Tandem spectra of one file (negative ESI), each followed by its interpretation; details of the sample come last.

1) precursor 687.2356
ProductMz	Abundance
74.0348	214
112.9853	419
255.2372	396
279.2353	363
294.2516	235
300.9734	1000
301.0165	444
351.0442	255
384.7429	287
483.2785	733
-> Ranked ion formulas (unconfirmed): C35H38F3N2O7S-, score 0.99. Top candidate: [M-H]- of C35H39F3N2O7S. The spectrum may be mixed. It comes off at 9.8 min. Collision energy 40.

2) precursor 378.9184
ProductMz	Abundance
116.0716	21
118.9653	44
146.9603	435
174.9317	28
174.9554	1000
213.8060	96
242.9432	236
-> Likely inorganic or metal-containing ion. Confidence 0.80. It comes off at 9.8 min. Collision energy 40.

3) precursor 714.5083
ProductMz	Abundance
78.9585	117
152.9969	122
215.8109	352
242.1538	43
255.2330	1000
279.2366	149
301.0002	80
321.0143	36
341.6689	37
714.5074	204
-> Ion formula C39H73NO8P-; adduct and structure open. This scan alone may not settle the call. It comes off at 9.7 min. Collision energy 40.

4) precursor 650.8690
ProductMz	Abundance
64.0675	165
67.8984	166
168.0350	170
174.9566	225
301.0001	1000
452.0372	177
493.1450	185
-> Likely inorganic or metal-containing ion. This scan alone may not settle the call. Confidence 0.78. It comes off at 9.7 min. Collision energy 40.

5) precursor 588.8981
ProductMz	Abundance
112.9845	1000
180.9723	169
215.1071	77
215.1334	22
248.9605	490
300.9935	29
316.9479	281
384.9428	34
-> Likely inorganic or metal-containing ion. Confidence 0.80. It comes off at 9.7 min. Collision energy 40.

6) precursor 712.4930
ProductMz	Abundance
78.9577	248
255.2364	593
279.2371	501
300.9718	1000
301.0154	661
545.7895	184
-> Ion formula C39H71NO8P-; adduct and structure open. This scan alone may not settle the call. Some main peaks are unassigned, so the spectrum may be mixed. It comes off at 9.8 min. Collision energy 40.

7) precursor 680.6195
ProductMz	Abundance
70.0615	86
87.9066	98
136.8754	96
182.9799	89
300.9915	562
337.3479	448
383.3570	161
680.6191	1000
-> Best ion formula, uncertain: C42H82NO5-. This scan alone may not settle the call. It comes off at 9.8 min. Collision energy 40.

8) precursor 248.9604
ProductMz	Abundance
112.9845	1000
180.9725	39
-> Ion formula C10H2O6P-; adduct and structure open. May be an in-source fragment. Some main peaks are unassigned, so the spectrum may be mixed. It comes off at 9.7 min. Collision energy 40.

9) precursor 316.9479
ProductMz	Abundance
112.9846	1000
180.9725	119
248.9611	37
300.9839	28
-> Probably not a sample metabolite as such: salt cluster ion, C5HO6F6Na2-. Confidence 0.95. It comes off at 9.8 min. Collision energy 40.

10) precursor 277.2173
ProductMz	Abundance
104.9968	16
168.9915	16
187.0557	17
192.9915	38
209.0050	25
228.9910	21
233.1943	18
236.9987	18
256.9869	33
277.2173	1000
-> Best ion formula, uncertain: C18H29O2-. This scan alone may not settle the call. It comes off at 9.8 min. Collision energy 40.

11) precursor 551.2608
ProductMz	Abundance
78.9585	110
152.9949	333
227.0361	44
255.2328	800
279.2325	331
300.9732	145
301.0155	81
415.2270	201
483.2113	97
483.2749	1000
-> Best ion formula, uncertain: C23H45NaO11P-. Another ion of the same compound would help confirm this. It comes off at 9.8 min. Collision energy 40.

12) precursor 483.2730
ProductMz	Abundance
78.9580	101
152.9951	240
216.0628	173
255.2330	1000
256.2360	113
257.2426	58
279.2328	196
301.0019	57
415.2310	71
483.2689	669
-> Best ion formula, uncertain: C22H44O9P-. This scan alone may not settle the call. It comes off at 9.7 min. Collision energy 40.

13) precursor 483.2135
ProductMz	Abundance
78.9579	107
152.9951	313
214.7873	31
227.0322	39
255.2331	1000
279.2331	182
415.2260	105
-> Best ion formula, uncertain: C22H37NaO8P-. Another ion of the same compound would help confirm this. The spectrum may be mixed. It comes off at 9.8 min. Collision energy 40.

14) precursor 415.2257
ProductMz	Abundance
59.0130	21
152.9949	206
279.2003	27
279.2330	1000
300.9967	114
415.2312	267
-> Ion formula C21H36O6P-; adduct and structure open. Another ion of the same compound would help confirm this. It comes off at 9.7 min. Collision energy 40.

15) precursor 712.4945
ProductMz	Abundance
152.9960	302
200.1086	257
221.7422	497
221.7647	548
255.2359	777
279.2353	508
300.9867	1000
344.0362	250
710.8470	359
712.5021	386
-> Best ion formula, uncertain: C39H71NO8P-. This scan alone may not settle the call. It comes off at 9.8 min. Collision energy 40.

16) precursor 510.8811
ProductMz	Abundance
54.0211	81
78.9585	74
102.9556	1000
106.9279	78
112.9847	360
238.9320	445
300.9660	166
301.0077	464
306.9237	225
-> Likely inorganic or metal-containing ion. Confidence 0.80. It comes off at 9.7 min. Collision energy 40.

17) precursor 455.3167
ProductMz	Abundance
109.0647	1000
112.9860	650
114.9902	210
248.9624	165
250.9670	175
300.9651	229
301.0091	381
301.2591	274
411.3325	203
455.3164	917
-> Ion formula C29H43O4-; adduct and structure open. This scan alone may not settle the call. Some main peaks are unassigned, so the spectrum may be mixed. The spectrum may be mixed. It comes off at 9.7 min. Collision energy 40.

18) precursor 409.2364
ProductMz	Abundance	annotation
57.9256	24
78.9579	379	O3P-
96.9691	33
152.9951	1000	C3H6O5P-
255.2345	25
300.9978	165
333.2511	26
341.2040	64
341.3105	51
409.2349	225	C19H38O7P- (precursor)
-> Probably LPA 16:0, C19H39O7P, as [M-H]-. Confidence 0.82. It comes off at 9.8 min. Collision energy 40.

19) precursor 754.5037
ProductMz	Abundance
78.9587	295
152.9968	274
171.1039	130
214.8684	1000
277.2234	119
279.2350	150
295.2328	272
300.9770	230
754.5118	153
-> Best ion formula, uncertain: C41H73NO9P-. This scan alone may not settle the call. It comes off at 9.7 min. Collision energy 40.

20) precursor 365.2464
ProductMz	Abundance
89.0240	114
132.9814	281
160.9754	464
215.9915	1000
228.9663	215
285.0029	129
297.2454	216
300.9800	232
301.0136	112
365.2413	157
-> Best ion formula, uncertain: C19H38ClO4-. Another ion of the same compound would help confirm this. Some main peaks are unassigned, so the spectrum may be mixed. It comes off at 9.8 min. Collision energy 40.

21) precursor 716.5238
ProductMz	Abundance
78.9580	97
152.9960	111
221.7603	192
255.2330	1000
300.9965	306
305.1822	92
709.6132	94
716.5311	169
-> Best ion formula, uncertain: C39H75NO8P-. It comes off at 9.8 min. Collision energy 40.

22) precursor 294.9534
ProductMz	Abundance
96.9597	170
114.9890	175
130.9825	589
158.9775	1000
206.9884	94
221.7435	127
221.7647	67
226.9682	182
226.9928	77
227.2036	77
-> Likely inorganic or metal-containing ion. Confidence 0.80. It comes off at 9.7 min. Collision energy 40.

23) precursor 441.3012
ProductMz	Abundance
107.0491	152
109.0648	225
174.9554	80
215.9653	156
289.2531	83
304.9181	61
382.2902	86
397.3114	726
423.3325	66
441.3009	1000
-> C28H41O4-; most likely C28H42O4 as [M-H]-. No structure assigned. It comes off at 9.8 min. Collision energy 40.

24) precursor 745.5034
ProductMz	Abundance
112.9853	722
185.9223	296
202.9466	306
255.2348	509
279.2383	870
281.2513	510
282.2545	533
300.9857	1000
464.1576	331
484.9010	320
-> Ion formula C40H74O10P-; adduct and structure open. This scan alone may not settle the call. Some main peaks are unassigned, so the spectrum may be mixed. The spectrum may be mixed. It comes off at 9.7 min. Collision energy 40.

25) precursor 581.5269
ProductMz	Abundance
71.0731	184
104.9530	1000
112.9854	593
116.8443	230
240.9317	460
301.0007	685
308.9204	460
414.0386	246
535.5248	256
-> Likely inorganic or metal-containing ion. Confidence 0.80. It comes off at 9.8 min. Collision energy 40.

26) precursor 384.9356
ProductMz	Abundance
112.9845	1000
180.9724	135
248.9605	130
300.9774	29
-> Probably not a sample metabolite as such: salt cluster ion, C6O6F9Na2-. Confidence 0.96. It comes off at 9.8 min. Collision energy 40.

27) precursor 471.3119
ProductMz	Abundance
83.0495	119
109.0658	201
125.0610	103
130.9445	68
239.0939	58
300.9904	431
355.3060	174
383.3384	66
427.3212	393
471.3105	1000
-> Best ion formula, uncertain: C29H43O5-. It comes off at 9.7 min. Collision energy 40.

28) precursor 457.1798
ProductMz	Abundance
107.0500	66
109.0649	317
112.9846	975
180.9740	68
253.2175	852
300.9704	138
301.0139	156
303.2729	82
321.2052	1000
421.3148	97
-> Unassigned. It comes off at 9.7 min. Collision energy 40.

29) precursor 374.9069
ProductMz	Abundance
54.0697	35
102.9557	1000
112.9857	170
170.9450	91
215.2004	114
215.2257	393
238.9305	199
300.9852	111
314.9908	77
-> Probably not a sample metabolite as such: salt cluster ion, C5H5O10ClNa5-. This scan alone may not settle the call. Confidence 0.95. The spectrum may be mixed. It comes off at 9.7 min. Collision energy 40.

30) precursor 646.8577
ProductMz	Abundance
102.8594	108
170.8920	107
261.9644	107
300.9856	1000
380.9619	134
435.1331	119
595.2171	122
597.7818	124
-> Likely inorganic or metal-containing ion. Confidence 0.65. It comes off at 9.8 min. Collision energy 40.

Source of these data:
Species: Triticum aestivum
Mass spectrometer: Thermo Q Exactive HF-X Orbitrap
Strain: Zhoumai 22
Material: grain
Method: negative polarity, C18
Extract: 80% methanol
This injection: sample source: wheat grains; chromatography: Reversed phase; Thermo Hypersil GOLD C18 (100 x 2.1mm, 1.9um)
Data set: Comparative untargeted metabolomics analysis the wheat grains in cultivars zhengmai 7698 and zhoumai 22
